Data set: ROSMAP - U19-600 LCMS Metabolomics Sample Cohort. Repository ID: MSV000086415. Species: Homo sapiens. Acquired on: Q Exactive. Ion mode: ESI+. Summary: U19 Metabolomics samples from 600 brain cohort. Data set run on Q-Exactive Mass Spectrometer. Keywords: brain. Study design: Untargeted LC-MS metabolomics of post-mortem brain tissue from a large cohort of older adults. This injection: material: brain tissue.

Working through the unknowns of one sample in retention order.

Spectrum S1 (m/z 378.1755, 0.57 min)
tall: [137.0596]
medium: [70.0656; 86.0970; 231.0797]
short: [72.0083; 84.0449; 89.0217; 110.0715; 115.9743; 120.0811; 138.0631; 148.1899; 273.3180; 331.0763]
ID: Tentative composition C16H28NO9+. Estimated probability 0.70.
Annotated peaks: 137.0596: C8H9O2+

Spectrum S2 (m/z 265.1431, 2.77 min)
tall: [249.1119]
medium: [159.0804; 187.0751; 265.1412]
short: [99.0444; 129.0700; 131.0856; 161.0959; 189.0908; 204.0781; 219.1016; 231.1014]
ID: Ion formula C15H21O4+; adduct and structure open. A better scan would help confirm this. Estimated probability 0.93.
Annotated peaks: 99.0444: C5H7O2+; 129.0700: C10H9+; 131.0856: C10H11+; 159.0804: C11H11O+; 161.0959: C11H13O+; 187.0751: C12H11O2+ (C3H10O2 lost); 189.0908: C12H13O2+ (C3H8O2 lost); 219.1016: C13H15O3+ (C2H6O lost); 231.1014: C14H15O3+ (CH6O lost); 249.1119: C14H17O4+ (CH4 lost); 265.1412: C15H21O4+ (precursor)

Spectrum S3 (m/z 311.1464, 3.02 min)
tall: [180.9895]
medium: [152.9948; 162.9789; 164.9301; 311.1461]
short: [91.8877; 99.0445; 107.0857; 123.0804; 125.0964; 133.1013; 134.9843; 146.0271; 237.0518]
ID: Tentative composition C14H24NaO6+. This ion alone may not settle the call. Much of the strong signal is not assigned to this ion.

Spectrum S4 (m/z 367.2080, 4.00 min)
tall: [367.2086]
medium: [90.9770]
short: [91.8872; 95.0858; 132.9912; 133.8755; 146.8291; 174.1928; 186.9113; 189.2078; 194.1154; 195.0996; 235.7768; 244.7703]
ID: Tentative composition C18H32NaO6+. This ion alone may not settle the call.
